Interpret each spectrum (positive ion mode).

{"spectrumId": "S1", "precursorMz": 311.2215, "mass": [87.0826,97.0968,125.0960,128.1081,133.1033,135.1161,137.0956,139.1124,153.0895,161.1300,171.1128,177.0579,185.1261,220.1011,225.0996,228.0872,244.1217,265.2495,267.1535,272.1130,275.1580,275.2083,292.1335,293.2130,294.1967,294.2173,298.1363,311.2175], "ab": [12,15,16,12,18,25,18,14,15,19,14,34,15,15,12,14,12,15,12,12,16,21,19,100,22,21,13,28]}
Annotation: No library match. No confident formula. By mass alone: 139.1124 C9H15O+, 135.1161 C10H15+. Retention time: 4.6 min.

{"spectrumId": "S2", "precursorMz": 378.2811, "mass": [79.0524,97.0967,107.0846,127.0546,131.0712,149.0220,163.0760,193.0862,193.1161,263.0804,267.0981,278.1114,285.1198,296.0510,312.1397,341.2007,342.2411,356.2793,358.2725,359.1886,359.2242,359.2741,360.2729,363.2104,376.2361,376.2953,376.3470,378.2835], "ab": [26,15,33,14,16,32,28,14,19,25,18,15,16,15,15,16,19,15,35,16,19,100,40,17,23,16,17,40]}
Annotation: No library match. No confident formula. By mass alone: 131.0712 C6H11O3+, 127.0546 C10H7+, 107.0846 C8H11+. Retention time: 4.7 min.

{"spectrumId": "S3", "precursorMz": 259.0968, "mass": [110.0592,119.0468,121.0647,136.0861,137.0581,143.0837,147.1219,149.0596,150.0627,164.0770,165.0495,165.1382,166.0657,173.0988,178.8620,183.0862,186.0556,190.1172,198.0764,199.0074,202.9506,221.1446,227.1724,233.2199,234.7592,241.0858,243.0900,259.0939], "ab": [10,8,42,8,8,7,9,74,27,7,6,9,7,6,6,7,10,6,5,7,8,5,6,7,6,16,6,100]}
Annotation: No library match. No confident formula. Losses from the precursor: H2O to 241.0858. By mass alone: 136.0861 C7H10N3+. Retention time: 4.7 min.

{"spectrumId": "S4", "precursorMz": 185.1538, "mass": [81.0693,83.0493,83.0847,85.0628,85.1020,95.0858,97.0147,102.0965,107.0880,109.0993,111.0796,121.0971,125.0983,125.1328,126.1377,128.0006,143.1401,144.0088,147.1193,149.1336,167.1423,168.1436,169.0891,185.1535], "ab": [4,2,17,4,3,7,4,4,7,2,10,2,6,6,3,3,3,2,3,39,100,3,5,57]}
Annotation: [M+H]+ of C11H20O2; probably delta-Undecalactone, CCCCCCC1CCCC(=O)O1 or a near isomer. Likely class: Lactones. This scan alone may not settle the call. Estimated probability 0.84. Retention time: 4.8 min.
Peak assignments: 83.0847 C6H11+ (loss of C5H10O2); 95.0858 C7H11+ (loss of C4H10O2); 111.0796 C7H11O+ (loss of C4H10O); 125.1328 C9H17+ (loss of C2H4O2); 167.1423 C11H19O+ (loss of H2O); 185.1535 C11H21O2+ (precursor)
Possible structures for C11H20O2 [M+H]+ (probability): delta-Undecalactone, CCCCCCC1CCCC(=O)O1 0.35; CCCCCCC1(C)CCC(=O)O1 0.06; something else 0.59

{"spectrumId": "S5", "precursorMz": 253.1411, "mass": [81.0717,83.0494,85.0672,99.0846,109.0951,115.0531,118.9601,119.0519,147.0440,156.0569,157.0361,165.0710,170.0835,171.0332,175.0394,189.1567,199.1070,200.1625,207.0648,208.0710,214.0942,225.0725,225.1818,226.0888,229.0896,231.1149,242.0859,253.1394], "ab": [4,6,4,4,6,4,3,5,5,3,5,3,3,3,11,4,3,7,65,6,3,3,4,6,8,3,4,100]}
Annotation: Composition C12H22NaO4+; not identified further. This ion alone may not settle the call. Retention time: 4.8 min.

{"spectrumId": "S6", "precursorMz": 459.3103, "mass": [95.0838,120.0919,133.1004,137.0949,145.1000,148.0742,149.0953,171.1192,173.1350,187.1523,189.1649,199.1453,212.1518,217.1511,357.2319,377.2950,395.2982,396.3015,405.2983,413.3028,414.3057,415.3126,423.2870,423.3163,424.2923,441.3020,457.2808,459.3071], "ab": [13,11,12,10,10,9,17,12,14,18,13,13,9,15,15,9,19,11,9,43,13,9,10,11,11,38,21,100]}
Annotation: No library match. No confident formula. By mass alone: 133.1004 C10H13+. Retention time: 5.1 min.

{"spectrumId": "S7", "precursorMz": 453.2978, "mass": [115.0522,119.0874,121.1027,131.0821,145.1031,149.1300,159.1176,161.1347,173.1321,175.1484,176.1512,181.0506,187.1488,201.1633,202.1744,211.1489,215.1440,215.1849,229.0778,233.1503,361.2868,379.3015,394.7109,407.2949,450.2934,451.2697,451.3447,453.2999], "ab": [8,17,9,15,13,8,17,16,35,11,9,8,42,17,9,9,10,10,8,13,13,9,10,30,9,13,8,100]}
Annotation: Best ion formula, uncertain: C29H41O4+. This scan alone may not settle the call. Retention time: 5.1 min.

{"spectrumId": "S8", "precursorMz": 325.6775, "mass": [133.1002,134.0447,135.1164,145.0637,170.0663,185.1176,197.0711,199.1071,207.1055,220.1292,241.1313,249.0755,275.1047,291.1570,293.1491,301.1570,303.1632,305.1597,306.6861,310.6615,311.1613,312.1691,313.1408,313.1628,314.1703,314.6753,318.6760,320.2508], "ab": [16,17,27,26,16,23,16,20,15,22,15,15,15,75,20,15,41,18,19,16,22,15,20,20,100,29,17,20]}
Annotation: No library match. No confident formula. Retention time: 5.2 min.

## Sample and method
Species: Mus musculus
Acquired on: maXis
Strain: FVB
Method: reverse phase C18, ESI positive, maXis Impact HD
Treatment: normal chow diet
Time: 2-3 months
Antibiotics: none
Material: feces
Extract: ethanol-water (9:1)
Study: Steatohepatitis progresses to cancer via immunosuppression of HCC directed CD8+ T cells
